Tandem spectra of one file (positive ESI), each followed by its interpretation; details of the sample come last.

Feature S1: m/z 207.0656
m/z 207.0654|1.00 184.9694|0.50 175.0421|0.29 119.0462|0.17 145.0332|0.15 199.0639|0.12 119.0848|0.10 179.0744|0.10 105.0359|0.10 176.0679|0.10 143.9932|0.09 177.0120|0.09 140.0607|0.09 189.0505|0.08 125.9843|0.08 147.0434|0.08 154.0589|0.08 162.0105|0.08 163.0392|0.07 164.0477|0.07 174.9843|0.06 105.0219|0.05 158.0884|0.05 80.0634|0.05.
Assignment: The ion is C11H11O4+. This scan alone may not settle the call. Observed at 2.1 min.

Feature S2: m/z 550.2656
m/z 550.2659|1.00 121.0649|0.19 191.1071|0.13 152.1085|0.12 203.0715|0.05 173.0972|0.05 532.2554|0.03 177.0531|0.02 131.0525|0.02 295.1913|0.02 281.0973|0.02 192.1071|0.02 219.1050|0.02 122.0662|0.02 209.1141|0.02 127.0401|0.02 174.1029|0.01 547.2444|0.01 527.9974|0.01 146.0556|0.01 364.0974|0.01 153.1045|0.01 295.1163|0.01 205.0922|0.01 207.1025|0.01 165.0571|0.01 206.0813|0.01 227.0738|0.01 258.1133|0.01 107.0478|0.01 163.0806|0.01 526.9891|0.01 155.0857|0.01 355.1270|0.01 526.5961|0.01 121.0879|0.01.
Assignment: Tentative composition C28H40NO10+. Another ion of the same compound would help confirm this. Observed at 2.1 min.
Assigned peaks: 107.0478 = C7H7O+; 121.0649 = C8H9O+; 127.0401 = C6H7O3+; 155.0857 = C12H11+; 173.0972 = C12H13O+; 177.0531 = C10H9O3+; 191.1071 = C12H15O2+; 203.0715 = C12H11O3+; 206.0813 = C11H12NO3+; 207.1025 = C12H15O3+; 258.1133 = C15H16NO3+; 281.0973 = C21H13O+; 295.1163 = C15H19O6+; 295.1913 = C17H27O4+; 532.2554 = C28H38NO9+ (loss of H2O); 550.2659 = precursor

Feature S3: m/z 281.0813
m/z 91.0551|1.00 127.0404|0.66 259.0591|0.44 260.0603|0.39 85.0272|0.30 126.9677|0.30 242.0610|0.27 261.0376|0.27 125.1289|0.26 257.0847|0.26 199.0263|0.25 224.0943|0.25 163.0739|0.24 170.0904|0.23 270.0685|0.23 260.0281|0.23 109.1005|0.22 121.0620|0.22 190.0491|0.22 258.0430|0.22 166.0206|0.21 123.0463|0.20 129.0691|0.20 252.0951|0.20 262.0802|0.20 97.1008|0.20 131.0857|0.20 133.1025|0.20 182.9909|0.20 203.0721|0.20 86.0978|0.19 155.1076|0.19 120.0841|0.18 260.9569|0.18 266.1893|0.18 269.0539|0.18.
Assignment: Low-mass fragments fit 155.1076 C9H15O2+, 131.0857 C10H11+, 97.1008 C7H13+, 91.0551 C7H7+, 86.0978 C5H12N+. Possible markers: 91.0551 (benzyl or tropylium), 86.0978 (leucine or isoleucine immonium). No formula scored well. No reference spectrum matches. Observed at 2.1 min.

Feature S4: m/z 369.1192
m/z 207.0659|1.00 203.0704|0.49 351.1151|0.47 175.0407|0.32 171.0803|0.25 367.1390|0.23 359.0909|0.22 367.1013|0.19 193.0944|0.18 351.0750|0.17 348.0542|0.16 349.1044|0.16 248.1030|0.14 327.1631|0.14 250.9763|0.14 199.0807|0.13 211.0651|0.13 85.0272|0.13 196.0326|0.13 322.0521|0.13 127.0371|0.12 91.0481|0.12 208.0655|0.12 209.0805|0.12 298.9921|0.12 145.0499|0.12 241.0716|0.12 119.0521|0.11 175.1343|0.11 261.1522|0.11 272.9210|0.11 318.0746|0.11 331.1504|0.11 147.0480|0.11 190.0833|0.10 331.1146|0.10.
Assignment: Tentative composition C17H21O9+. This scan alone may not settle the call. Observed at 2.1 min.

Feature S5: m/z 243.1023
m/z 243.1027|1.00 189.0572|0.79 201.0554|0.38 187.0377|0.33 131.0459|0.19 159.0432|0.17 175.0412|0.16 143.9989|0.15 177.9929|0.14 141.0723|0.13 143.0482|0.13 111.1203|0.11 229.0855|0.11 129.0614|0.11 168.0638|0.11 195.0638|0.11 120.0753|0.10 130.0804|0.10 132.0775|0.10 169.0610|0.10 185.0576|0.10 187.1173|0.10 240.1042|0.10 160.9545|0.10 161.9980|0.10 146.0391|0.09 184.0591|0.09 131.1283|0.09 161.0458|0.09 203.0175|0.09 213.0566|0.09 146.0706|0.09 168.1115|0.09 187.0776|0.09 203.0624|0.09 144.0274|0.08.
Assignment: The ion is C15H15O3+. Observed at 2.1 min.

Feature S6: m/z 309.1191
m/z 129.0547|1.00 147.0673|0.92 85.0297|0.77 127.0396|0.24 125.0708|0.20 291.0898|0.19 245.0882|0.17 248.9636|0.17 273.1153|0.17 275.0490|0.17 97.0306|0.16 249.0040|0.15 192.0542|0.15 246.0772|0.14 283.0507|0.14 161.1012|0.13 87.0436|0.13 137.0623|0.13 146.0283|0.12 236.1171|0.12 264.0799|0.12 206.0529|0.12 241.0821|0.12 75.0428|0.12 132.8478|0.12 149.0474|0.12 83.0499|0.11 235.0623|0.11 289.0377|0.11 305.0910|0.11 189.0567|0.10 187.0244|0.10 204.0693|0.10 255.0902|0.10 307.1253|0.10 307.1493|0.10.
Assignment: The ion is C12H21O9+. May be an in-source fragment. Much of the strong signal is not assigned to this ion. Observed at 2.1 min.

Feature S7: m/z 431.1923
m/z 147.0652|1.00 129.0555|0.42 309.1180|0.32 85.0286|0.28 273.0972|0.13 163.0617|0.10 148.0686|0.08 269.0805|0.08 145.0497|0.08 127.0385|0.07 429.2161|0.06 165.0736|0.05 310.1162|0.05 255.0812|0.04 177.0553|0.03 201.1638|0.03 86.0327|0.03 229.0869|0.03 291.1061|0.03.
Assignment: Likely 2-Phenylethyl D-rutinoside, CC1OC(OCC2OC(OCCc3ccccc3)C(O)C(O)C2O)C(O)C(O)C1O or a close isomer (C20H30O10, [M+H]+). Class: Organooxygen compounds. Observed at 2.2 min.
Assigned peaks: 85.0286 = C4H5O2+; 127.0385 = C6H7O3+; 129.0555 = C6H9O3+; 145.0497 = C6H9O4+; 147.0652 = C6H11O4+; 273.0972 = C12H17O7+ (loss of C8H14O3); 309.1180 = C12H21O9+ (loss of C8H10O)
Chance of each structure for C20H30O10 [M+H]+: 2-Phenylethyl D-rutinoside, CC1OC(OCC2OC(OCCc3ccccc3)C(O)C(O)C2O)C(O)C(O)C1O (0.18); not listed (0.82)

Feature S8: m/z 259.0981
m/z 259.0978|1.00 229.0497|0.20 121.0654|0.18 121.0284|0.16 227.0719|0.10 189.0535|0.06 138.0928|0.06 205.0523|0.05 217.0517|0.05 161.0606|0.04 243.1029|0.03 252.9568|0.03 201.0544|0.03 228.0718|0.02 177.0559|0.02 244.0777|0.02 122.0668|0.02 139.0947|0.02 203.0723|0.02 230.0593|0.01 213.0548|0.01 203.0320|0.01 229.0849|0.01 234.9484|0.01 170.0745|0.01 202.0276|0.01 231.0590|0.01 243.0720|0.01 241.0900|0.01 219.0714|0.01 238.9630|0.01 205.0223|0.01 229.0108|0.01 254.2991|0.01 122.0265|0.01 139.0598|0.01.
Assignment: Tentative composition C15H15O4+. This scan alone may not settle the call. Observed at 2.2 min.
Assigned peaks: 121.0284 = C7H5O2+ (loss of C8H10O2); 121.0654 = C8H9O+ (loss of C7H6O3); 161.0606 = C10H9O2+ (loss of C5H6O2); 177.0559 = C10H9O3+ (loss of C5H6O); 189.0535 = C11H9O3+ (loss of C4H6O); 201.0544 = C12H9O3+ (loss of C3H6O); 203.0320 = C11H7O4+ (loss of C4H8); 213.0548 = C13H9O3+ (loss of C2H6O); 227.0719 = C14H11O3+ (loss of CH4O); 229.0497 = C13H9O4+ (loss of C2H6); 229.0849 = C14H13O3+ (loss of CH2O); 259.0978 = precursor

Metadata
Source: Citrus sinensis
Mass spectrometer: maXis 4G
Preparation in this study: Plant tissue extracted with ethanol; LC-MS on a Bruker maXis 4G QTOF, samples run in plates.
Strain: Parson Brown
Material: Roots
Genotype: rootstock: Sour Orange
Health: Non-Survivor
Hlb disease rating: 3
Study: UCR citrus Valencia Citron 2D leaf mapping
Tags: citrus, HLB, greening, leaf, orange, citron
